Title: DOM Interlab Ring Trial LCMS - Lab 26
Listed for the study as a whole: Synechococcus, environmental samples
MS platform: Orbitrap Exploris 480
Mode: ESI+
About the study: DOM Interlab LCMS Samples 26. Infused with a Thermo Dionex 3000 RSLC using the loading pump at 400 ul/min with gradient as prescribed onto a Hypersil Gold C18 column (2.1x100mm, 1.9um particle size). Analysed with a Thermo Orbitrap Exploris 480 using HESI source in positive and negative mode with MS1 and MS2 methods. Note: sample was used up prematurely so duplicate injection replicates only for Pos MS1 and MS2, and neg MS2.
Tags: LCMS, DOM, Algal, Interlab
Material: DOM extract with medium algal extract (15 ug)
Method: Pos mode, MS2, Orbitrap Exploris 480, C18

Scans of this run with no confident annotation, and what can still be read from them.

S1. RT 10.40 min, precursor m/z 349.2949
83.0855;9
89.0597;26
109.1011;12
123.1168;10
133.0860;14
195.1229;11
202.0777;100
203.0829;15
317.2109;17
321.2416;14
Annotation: Ion C19H41O5+, likely [M+H]+ of C19H40O5; structure open.

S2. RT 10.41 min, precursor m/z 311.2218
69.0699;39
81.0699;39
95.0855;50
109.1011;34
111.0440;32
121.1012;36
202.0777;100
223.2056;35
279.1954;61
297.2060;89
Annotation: Ion formula C18H31O4+; adduct and structure open.
Annotated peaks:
- 297.2060: C17H29O4+ (loss of CH2)
- 279.1954: C17H27O3+ (loss of CH4O)
- 223.2056: C15H27O+ (loss of C3H4O3)
- 121.1012: C9H13+ (loss of C9H18O4)
- 111.0440: C6H7O2+
- 109.1011: C8H13+
- 95.0855: C7H11+
- 81.0699: C6H9+
- 69.0699: C5H9+

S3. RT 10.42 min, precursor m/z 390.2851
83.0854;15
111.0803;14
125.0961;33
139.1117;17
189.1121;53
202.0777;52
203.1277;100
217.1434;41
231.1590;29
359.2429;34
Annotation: Ion C20H40NO6+, likely [M+NH4]+ of C20H36O6; structure open.
Annotated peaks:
- 359.2429: C19H35O6+ (loss of CH5N)
- 231.1590: C12H23O4+ (loss of C8H17NO2)
- 217.1434: C11H21O4+ (loss of C9H19NO2)
- 203.1277: C10H19O4+ (loss of C10H21NO2)
- 189.1121: C9H17O4+
- 139.1117: C9H15O+
- 125.0961: C8H13O+
- 111.0803: C7H11O+
- 83.0854: C6H11+

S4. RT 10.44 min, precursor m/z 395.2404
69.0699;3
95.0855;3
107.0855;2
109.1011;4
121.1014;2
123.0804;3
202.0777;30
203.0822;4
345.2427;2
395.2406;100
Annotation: Tentative composition C20H36NaO6+. This ion alone may not settle the call.

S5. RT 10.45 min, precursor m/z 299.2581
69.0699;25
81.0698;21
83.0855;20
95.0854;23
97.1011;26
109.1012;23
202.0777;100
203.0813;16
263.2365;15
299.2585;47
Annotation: Ion C18H35O3+, likely [M+H]+ of C18H34O3; structure open.
Annotated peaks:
- 299.2585: precursor
- 263.2365: C18H31O+ (loss of 2 H2O)
- 109.1012: C8H13+ (loss of C10H22O3)
- 97.1011: C7H13+
- 95.0854: C7H11+
- 83.0855: C6H11+
- 81.0698: C6H9+
- 69.0699: C5H9+

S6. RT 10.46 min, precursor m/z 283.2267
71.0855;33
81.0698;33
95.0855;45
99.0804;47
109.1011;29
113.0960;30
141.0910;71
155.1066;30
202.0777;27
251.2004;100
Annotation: A weak lead: FA 16:2;O methyl ester, C17H30O3, [M+H]+.
Annotated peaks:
- 251.2004: C16H27O2+ (loss of CH4O)
- 155.1066: C9H15O2+ (loss of C8H16O)
- 141.0910: C8H13O2+ (loss of C9H18O)
- 113.0960: C7H13O+ (loss of C10H18O2)
- 109.1011: C8H13+ (loss of C9H18O3)
- 99.0804: C6H11O+ (loss of C11H20O2)
- 95.0855: C7H11+ (loss of C10H20O3)
- 81.0698: C6H9+
- 71.0855: C5H11+

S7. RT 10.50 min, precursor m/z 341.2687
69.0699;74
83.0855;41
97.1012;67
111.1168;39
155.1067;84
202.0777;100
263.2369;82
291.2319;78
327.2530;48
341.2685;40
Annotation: Ion C20H37O4+, likely [M+H]+ of C20H36O4; structure open.
Annotated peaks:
- 341.2685: precursor
- 327.2530: C19H35O4+ (loss of CH2)
- 291.2319: C19H31O2+ (loss of CH6O2)
- 263.2369: C18H31O+ (loss of C2H6O3)
- 155.1067: C9H15O2+ (loss of C11H22O2)
- 111.1168: C8H15+
- 97.1012: C7H13+
- 83.0855: C6H11+
- 69.0699: C5H9+

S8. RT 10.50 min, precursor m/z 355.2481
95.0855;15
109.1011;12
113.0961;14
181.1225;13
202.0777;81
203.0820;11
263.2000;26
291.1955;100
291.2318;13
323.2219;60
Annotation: Ion C20H35O5+, likely [M+H]+ of C20H34O5; structure open.
Annotated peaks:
- 323.2219: C19H31O4+ (loss of CH4O)
- 291.2318: C19H31O2+ (loss of CH2O2 + H2O)
- 291.1955: C18H27O3+ (loss of C2H8O2)
- 263.2000: C17H27O2+ (loss of C3H8O3)
- 181.1225: C11H17O2+ (loss of C9H18O3)
- 113.0961: C7H13O+
- 109.1011: C8H13+
- 95.0855: C7H11+

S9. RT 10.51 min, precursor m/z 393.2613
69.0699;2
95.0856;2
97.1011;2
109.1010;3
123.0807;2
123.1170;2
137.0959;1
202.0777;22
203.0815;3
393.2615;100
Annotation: Ion formula C21H38NaO5+; adduct and structure open. This ion alone may not settle the call.

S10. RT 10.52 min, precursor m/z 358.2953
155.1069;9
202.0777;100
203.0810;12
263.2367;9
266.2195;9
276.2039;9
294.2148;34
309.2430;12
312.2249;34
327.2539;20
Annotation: Ion C20H40NO4+, likely [M+NH4]+ of C20H36O4; structure open. Some main peaks are unassigned, so the spectrum may be mixed.

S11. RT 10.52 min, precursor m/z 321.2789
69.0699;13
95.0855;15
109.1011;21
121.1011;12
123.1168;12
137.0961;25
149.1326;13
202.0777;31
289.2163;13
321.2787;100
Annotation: Ion formula C21H37O2+; adduct and structure open.
Annotated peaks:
- 321.2787: precursor
- 149.1326: C11H17+ (loss of C10H20O2)
- 137.0961: C9H13O+ (loss of C12H24O)
- 123.1168: C9H15+ (loss of C12H22O2)
- 121.1011: C9H13+
- 109.1011: C8H13+
- 95.0855: C7H11+
- 69.0699: C5H9+

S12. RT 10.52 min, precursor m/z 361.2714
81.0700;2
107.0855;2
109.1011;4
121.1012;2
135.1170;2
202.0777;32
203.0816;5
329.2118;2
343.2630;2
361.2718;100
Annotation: Ion formula C21H38NaO3+; adduct and structure open. This ion alone may not settle the call.

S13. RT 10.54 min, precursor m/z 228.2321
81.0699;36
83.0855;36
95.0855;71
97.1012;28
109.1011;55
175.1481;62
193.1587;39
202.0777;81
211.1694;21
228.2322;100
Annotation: Ion formula C14H30NO+; adduct and structure open.
Annotated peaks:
- 228.2322: precursor
- 109.1011: C8H13+ (loss of C6H17NO)
- 97.1012: C7H13+ (loss of C7H17NO)
- 95.0855: C7H11+ (loss of C7H19NO)
- 83.0855: C6H11+ (loss of C8H19NO)
- 81.0699: C6H9+ (loss of C8H21NO)

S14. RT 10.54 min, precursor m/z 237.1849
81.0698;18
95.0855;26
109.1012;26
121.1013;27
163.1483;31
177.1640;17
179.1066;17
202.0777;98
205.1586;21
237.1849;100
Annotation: Ion C15H25O2+, likely [M+H]+ of C15H24O2; structure open.
Annotated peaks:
- 237.1849: precursor
- 205.1586: C14H21O+ (loss of CH4O)
- 179.1066: C11H15O2+ (loss of C4H10)
- 177.1640: C13H21+ (loss of C2H4O2)
- 163.1483: C12H19+ (loss of C3H6O2)
- 121.1013: C9H13+ (loss of C6H12O2)
- 109.1012: C8H13+ (loss of C7H12O2)
- 95.0855: C7H11+ (loss of C8H14O2)
- 81.0698: C6H9+ (loss of C9H16O2)

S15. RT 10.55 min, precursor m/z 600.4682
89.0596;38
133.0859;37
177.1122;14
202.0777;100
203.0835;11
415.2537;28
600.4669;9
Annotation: [M+NH4]+ of C30H62O10; a weak lead is Polidocanol, CCCCCCCCCCCCOCCOCCOCCOCCOCCOCCOCCOCCOCCO or something close to it. Class: Organooxygen compounds.
Annotated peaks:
- 600.4669: precursor
- 415.2537: C18H39O10+ (loss of C12H27N)
- 177.1122: C8H17O4+
- 133.0859: C6H13O3+
- 89.0596: C4H9O2+
Structure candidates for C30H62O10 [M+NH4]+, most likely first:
- Polidocanol, CCCCCCCCCCCCOCCOCCOCCOCCOCCOCCOCCOCCOCCO (56%)
- other (44%)

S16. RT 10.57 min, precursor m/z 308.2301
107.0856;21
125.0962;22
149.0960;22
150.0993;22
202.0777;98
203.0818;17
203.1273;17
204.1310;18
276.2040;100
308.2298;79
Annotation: Ion formula C19H31O3+; adduct and structure open. The selected precursor is its M+1 isotope peak.

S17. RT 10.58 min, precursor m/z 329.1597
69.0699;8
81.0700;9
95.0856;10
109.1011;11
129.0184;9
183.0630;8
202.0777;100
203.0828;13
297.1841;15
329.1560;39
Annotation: Formula candidates: C16H25O7+, score 0.14. By mass alone: 129.0184 C5H5O4+, 109.1011 C8H13+, 95.0856 C7H11+, 81.0700 C6H9+, 69.0699 C5H9+.

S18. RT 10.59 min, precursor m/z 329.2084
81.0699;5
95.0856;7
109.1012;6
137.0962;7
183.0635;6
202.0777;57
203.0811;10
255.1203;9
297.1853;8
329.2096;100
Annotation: Ion formula C19H30NaO3+; adduct and structure open. This ion alone may not settle the call.

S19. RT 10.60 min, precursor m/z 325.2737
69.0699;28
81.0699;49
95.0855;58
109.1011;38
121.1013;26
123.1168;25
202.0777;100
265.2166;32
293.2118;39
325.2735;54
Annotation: Ion C20H37O3+, likely [M+H]+ of C20H36O3; structure open.
Annotated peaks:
- 325.2735: precursor
- 265.2166: C17H29O2+ (loss of C3H8O)
- 123.1168: C9H15+
- 121.1013: C9H13+
- 109.1011: C8H13+
- 95.0855: C7H11+
- 81.0699: C6H9+
- 69.0699: C5H9+

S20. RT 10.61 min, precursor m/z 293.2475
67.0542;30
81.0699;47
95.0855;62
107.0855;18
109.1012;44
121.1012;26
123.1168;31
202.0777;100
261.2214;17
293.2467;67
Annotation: Ion C19H33O2+, likely [M+H]+ of C19H32O2; structure open. Class: Fatty Acyls.
Annotated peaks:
- 293.2467: precursor
- 261.2214: C18H29O+ (loss of CH4O)
- 123.1168: C9H15+ (loss of C10H18O2)
- 121.1012: C9H13+ (loss of C10H20O2)
- 109.1012: C8H13+ (loss of C11H20O2)
- 107.0855: C8H11+ (loss of C11H22O2)
- 95.0855: C7H11+ (loss of C12H22O2)
- 81.0699: C6H9+
- 67.0542: C5H7+

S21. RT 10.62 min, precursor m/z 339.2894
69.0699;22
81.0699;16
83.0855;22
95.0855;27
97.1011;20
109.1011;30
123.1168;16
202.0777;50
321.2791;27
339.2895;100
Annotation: Ion formula C21H39O3+; adduct and structure open.
Annotated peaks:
- 339.2895: precursor
- 321.2791: C21H37O2+ (loss of H2O)
- 123.1168: C9H15+
- 109.1011: C8H13+
- 97.1011: C7H13+
- 95.0855: C7H11+
- 83.0855: C6H11+
- 81.0699: C6H9+
- 69.0699: C5H9+

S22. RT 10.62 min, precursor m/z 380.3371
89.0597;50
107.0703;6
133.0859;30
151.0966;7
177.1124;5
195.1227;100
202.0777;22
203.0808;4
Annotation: [M+NH4]+ of C20H42O5; a weak lead is 3,6,9,12-Tetraoxatetracosan-1-ol, CCCCCCCCCCCCOCCOCCOCCOCCO or something close to it. Class: Organooxygen compounds.
Annotated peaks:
- 195.1227: C8H19O5+ (loss of C12H27N)
- 151.0966: C6H15O4+
- 107.0703: C4H11O3+
Structure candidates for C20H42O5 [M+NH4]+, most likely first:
- 3,6,9,12-Tetraoxatetracosan-1-ol, CCCCCCCCCCCCOCCOCCOCCOCCO (68%)
- 2-[2-[2-(2-dodecan-2-yloxyethoxy)ethoxy]ethoxy]ethanol, CCCCCCCCCCC(C)OCCOCCOCCOCCO (9%)
- 2-[2-[2-(2-dodecan-3-yloxyethoxy)ethoxy]ethoxy]ethanol, CCCCCCCCCC(CC)OCCOCCOCCOCCO (6%)
- other (17%)

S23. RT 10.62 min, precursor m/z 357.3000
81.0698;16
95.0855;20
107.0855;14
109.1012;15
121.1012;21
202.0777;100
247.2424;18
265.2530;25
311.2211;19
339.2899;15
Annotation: Ion formula C21H41O4+; adduct and structure open. Class: Glycerolipids.
Annotated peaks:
- 339.2899: C21H39O3+ (loss of H2O)
- 265.2530: C18H33O+ (loss of C3H8O3)
- 247.2424: C18H31+ (loss of C3H10O4)
- 121.1012: C9H13+
- 109.1012: C8H13+
- 107.0855: C8H11+
- 95.0855: C7H11+
- 81.0698: C6H9+

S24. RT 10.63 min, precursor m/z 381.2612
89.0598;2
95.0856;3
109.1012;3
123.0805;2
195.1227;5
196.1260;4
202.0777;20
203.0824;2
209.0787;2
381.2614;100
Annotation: Tentative composition C20H38NaO5+. This ion alone may not settle the call.

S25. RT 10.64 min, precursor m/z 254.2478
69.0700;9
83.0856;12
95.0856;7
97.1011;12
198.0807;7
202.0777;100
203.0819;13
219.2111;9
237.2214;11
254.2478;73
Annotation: Ion formula C16H32NO+; adduct and structure open.

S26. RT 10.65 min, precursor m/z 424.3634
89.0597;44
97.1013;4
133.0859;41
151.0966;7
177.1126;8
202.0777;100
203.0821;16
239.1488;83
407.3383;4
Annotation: Tentative composition C22H50NO6+.
Annotated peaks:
- 239.1488: C10H23O6+ (loss of C12H27N)
- 151.0966: C6H15O4+
- 97.1013: C7H13+

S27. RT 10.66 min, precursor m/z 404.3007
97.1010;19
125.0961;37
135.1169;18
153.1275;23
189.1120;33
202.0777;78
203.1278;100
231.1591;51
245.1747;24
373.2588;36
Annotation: Ion C21H42NO6+, likely [M+NH4]+ of C21H38O6; structure open.
Annotated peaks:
- 373.2588: C20H37O6+ (loss of CH5N)
- 245.1747: C13H25O4+ (loss of C8H17NO2)
- 231.1591: C12H23O4+ (loss of C9H19NO2)
- 203.1278: C10H19O4+
- 189.1120: C9H17O4+
- 153.1275: C10H17O+
- 135.1169: C10H15+
- 125.0961: C8H13O+
- 97.1010: C7H13+

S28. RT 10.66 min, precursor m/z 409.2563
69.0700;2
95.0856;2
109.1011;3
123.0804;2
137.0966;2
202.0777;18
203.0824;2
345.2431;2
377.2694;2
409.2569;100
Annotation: Ion formula C21H38NaO6+; adduct and structure open. This ion alone may not settle the call.

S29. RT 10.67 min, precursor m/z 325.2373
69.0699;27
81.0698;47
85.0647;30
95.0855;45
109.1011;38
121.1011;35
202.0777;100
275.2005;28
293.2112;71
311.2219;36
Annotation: Ion C19H33O4+, likely [M+H]+ of C19H32O4; structure open.
Annotated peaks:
- 311.2219: C18H31O4+ (loss of CH2)
- 293.2112: C18H29O3+ (loss of CH4O)
- 275.2005: C18H27O2+ (loss of CH6O2)
- 121.1011: C9H13+
- 109.1011: C8H13+
- 95.0855: C7H11+
- 85.0647: C5H9O+
- 81.0698: C6H9+
- 69.0699: C5H9+

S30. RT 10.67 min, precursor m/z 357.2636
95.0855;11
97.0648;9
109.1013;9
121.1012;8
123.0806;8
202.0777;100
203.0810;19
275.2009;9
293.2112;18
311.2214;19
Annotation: Ion C20H37O5+, likely [M+H]+ of C20H36O5; structure open.

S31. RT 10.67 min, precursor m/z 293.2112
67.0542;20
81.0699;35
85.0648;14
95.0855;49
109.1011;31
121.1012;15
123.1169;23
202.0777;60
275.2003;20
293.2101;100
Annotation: Ion formula C18H29O3+; adduct and structure open.
Annotated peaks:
- 293.2101: precursor
- 275.2003: C18H27O2+ (loss of H2O)
- 123.1169: C9H15+ (loss of C9H14O3)
- 121.1012: C9H13+ (loss of C9H16O3)
- 109.1011: C8H13+ (loss of C10H16O3)
- 95.0855: C7H11+ (loss of C11H18O3)
- 85.0648: C5H9O+
- 81.0699: C6H9+
- 67.0542: C5H7+

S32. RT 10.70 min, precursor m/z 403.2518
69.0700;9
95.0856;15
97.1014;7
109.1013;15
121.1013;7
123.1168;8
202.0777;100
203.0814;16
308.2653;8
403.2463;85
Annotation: By mass alone: 123.1168 C9H15+, 121.1013 C9H13+, 109.1013 C8H13+, 97.1014 C7H13+, 95.0856 C7H11+, 69.0700 C5H9+.

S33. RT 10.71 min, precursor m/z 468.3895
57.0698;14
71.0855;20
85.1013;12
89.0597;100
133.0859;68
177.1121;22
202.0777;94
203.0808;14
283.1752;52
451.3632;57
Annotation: [M+NH4]+ of C24H50O7; a weak lead is Hexaethylene glycol monododecyl ether, CCCCCCCCCCCCOCCOCCOCCOCCOCCOCCO or something close to it. Class: Organooxygen compounds.
Annotated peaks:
- 451.3632: C24H51O7+ (loss of NH3)
- 283.1752: C12H27O7+ (loss of C12H27N)
- 85.1013: C6H13+
- 71.0855: C5H11+
- 57.0698: C4H9+
Structure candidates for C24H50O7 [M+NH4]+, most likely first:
- Hexaethylene glycol monododecyl ether, CCCCCCCCCCCCOCCOCCOCCOCCOCCOCCO (62%)
- other (38%)

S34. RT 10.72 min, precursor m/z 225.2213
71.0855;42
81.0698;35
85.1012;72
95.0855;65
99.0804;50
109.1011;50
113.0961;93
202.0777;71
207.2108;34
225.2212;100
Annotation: Ion C15H29O+, likely [M+H]+ of C15H28O; structure open.
Annotated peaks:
- 225.2212: precursor
- 207.2108: C15H27+ (loss of H2O)
- 113.0961: C7H13O+ (loss of C8H16)
- 109.1011: C8H13+ (loss of C7H16O)
- 99.0804: C6H11O+ (loss of C9H18)
- 95.0855: C7H11+ (loss of C8H18O)
- 85.1012: C6H13+ (loss of C9H16O)
- 81.0698: C6H9+ (loss of C9H20O)
- 71.0855: C5H11+ (loss of C10H18O)
